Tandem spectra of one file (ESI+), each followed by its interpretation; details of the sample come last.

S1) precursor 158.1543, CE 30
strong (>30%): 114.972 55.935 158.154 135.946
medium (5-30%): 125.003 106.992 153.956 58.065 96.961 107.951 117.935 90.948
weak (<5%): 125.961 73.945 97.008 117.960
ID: Tentative composition C9H20NO+. Much of the strong signal is not assigned to this ion. The spectrum may be mixed. Observed at 69 s.

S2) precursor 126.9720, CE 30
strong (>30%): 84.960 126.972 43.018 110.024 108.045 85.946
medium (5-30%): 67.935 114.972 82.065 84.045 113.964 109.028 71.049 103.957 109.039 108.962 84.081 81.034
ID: Reads as inorganic or metal-containing ion. This scan alone may not settle the call. Confidence 0.78. The spectrum may be mixed. Observed at 71 s.

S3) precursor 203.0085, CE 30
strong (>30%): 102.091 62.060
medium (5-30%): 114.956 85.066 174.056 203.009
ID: Ion formula C5H9NaO5P+; adduct and structure open. Another ion of the same compound would help confirm this. Observed at 72 s.

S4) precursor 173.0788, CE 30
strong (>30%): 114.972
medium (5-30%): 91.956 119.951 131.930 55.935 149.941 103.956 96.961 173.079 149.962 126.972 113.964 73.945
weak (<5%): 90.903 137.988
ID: Ion formula C6H14NaO4+; adduct and structure open. Another ion of the same compound would help confirm this. Much of the strong signal is not assigned to this ion. The spectrum may be mixed. Observed at 69 s.

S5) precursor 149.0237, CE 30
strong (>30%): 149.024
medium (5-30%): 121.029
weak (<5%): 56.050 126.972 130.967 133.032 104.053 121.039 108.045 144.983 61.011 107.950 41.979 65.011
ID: Ion formula C8H5O3+; adduct and structure open. This scan alone may not settle the call. The spectrum may be mixed. Observed at 69 s.

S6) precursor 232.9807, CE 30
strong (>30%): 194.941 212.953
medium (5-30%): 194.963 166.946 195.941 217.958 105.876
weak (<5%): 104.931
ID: Reads as inorganic or metal-containing ion. Confidence 0.80. Observed at 74 s.

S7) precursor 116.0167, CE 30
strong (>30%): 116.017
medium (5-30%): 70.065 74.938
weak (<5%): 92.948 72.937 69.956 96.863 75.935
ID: Reads as inorganic or metal-containing ion. Confidence 0.80. The spectrum may be mixed. Observed at 74 s.

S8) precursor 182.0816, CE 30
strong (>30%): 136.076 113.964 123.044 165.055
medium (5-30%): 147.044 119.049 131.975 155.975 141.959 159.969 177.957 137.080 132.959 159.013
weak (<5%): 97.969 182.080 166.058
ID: Mass differences fit NH3 to 165.055, H2O + NH3 to 147.044, CH2O2 to 136.076. Low-mass fragments fit 136.076 C8H10NO+, 123.044 C7H7O2+. Often a marker: 136.076 (tyrosine immonium); isomers are possible. Observed at 68 s.

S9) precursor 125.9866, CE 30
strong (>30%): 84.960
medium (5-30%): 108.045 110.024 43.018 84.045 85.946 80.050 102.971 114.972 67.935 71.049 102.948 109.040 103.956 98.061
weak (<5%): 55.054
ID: Reads as inorganic or metal-containing ion. Confidence 0.80. Observed at 71 s.

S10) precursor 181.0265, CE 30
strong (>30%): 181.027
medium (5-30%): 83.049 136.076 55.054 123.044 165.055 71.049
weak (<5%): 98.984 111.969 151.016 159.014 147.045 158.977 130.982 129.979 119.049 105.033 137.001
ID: Tentative composition C5H10O5P+. Observed at 70 s.

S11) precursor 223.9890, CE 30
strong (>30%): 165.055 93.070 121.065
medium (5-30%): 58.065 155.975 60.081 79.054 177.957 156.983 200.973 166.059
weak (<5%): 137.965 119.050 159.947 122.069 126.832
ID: Reads as inorganic or metal-containing ion. This scan alone may not settle the call. Confidence 0.78. The spectrum may be mixed. Observed at 70 s.

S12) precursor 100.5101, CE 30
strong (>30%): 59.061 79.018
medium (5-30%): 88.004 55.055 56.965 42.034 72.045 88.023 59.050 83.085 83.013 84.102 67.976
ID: No confident match or formula. Observed at 69 s.

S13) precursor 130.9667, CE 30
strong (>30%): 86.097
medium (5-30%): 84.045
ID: Likely iron adduct ion: FeC2H5NO2+. This scan alone may not settle the call. Confidence 0.95. Observed at 69 s.

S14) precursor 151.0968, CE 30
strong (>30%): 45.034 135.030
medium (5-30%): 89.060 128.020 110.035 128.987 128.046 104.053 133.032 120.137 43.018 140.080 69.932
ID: C6H15O4+; most likely C6H14O4 as [M+H]+. No structure assigned. Observed at 69 s.

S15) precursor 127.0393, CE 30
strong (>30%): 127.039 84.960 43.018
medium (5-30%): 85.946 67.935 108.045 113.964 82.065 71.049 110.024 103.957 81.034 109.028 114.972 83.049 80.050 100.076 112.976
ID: Ion formula C6H7O3+; adduct and structure open. The spectrum may be mixed. Observed at 72 s.

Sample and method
Acquired on: Thermo Orbitrap Exploris 120
Study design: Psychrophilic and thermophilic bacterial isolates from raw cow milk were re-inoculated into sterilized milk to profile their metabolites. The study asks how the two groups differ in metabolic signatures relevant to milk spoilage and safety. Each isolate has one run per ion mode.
Sample: strain: isolate DR1; material: sterilized milk culture; group: thermophile; treatment: thermophilic isolate inoculated, 55 C for 48 hours; method: positive ion mode
Project: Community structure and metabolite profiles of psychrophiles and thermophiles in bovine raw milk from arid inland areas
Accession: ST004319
